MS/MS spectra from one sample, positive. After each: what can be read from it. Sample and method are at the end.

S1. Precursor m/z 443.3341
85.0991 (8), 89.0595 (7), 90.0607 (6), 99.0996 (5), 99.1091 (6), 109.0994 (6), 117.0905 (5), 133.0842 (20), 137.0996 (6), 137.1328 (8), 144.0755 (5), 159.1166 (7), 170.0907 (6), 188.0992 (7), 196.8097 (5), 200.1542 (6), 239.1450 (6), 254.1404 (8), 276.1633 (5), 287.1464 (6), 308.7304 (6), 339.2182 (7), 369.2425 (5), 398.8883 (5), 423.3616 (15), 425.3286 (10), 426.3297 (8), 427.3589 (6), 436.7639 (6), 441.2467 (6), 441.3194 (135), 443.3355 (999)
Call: Fragments with one fitting formula: 159.1166 C12H15+, 137.1328 C10H17+, 89.0595 C4H9O2+. RT = 385 s

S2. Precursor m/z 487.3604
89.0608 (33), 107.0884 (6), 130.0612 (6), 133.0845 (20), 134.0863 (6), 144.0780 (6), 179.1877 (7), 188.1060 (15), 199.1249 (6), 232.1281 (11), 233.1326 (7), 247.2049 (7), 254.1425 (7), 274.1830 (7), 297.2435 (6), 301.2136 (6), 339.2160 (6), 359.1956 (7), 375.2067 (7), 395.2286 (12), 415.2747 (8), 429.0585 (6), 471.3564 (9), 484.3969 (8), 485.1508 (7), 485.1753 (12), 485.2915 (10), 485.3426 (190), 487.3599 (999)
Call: Ion formula probably C25H52NaO7+. This ion alone may not settle the call. RT = 385 s

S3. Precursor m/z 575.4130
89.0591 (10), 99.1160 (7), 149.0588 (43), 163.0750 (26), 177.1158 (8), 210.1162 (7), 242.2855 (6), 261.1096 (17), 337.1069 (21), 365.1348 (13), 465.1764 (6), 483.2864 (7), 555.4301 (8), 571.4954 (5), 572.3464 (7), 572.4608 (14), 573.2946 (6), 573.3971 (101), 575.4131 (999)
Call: Ion formula probably C29H60NaO9+. This ion alone may not settle the call. RT = 386 s

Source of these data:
Sample origin: Homo sapiens
MS platform: maXis
Preparation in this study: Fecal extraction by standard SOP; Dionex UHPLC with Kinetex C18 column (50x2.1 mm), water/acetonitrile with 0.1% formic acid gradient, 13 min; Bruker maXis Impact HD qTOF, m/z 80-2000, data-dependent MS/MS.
Material: feces
Project: Danone fermentation study
